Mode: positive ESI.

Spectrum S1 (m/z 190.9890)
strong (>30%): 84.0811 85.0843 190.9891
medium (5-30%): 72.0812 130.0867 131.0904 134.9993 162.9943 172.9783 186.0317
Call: Mass differences fit H2O to 172.9783, CO to 162.9943. Retention time: 0.9 min.

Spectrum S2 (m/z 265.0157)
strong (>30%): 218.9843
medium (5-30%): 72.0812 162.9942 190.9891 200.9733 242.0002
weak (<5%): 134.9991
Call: Reads as metal adduct ion. (p = 0.66). Retention time: 0.9 min.

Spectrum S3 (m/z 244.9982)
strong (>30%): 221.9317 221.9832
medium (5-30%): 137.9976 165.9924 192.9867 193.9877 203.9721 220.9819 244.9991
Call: Reads as inorganic or metal-containing ion. (p = 0.80). Retention time: 0.9 min.

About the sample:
Organism listed for the study: Solanum lycopersicum
Instrument: Q Exactive
Extract: methanol-water (1:1)
Method: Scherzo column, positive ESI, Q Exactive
Study: Tomato Endophyte Positive Mode
Keywords: Tomato, Endophyte
Repository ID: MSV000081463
